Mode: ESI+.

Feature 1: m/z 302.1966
57.0705/2%
60.9530/2%
80.9481/3%
85.0649/3% (C5H9O+)
89.9777/3%
111.1171/5% (C8H15+ (C7H13NO5 lost))
123.1173/4% (C9H15+ (C6H13NO5 lost))
127.0392/15% (C6H7O3+ (C9H21NO2 lost))
141.1669/3%
145.0499/14% (C6H9O4+ (*CCOC(=O)CCC(=O)O))
162.0762/22% (C6H12NO4+ (C9H16O lost))
202.1080/67% (C9H16NO4+ (C6H12O lost))
203.1111/5%
208.0085/4%
268.9305/3%
302.1965/100% (precursor)
Annotation: [M+H]+ of C15H27NO5, probably CC1(C)CC(O)CC(C)(C)N1CCOC(=O)CCC(=O)O. (p = 0.71). RT 36 s.
Structure candidates for C15H27NO5 [M+H]+, most likely first: CC1(C)CC(O)CC(C)(C)N1CCOC(=O)CCC(=O)O 0.71 | none of these 0.29

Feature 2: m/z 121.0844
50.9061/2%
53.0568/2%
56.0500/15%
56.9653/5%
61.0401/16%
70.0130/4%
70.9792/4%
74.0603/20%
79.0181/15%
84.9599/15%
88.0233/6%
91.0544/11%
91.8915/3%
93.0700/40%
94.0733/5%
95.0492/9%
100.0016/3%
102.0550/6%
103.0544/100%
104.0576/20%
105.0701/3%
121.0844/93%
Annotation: Composition C8H10N+; not identified further. What was isolated is the M+1 isotope of that ion. (p = 0.93). RT 36 s.

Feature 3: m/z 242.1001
56.9146/2%
61.9878/2%
74.0239/3% (C2H4NO2+ (C7H13NaO3 lost))
89.8967/2%
91.8913/3%
112.0370/11% (C3H7NNaO2+ (C6H10O3 lost))
114.0662/2%
116.9150/2%
119.8568/2%
120.0116/3%
126.0551/2% (C6H8NO2+ (C3H9NaO3 lost))
134.9572/2%
151.0761/3% (C9H11O2+ (H6NNaO3 lost))
151.9836/4%
153.0524/10% (C6H10NaO3+ (C3H7NO2 lost))
159.9696/2%
203.0529/12%
217.7956/2%
224.0893/12% (C9H15NNaO4+ (H2O lost))
242.1002/100% (precursor)
Annotation: Composition C9H17NNaO5+; not identified further. (p = 0.98). RT 37 s.

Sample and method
Organism: Homo sapiens
Acquired on: Q Exactive
Study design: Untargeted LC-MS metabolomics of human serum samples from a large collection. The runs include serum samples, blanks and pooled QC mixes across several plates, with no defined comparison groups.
Sample: material: serum
Dataset: U19 T1000 Serum Untargeted Metabolomics
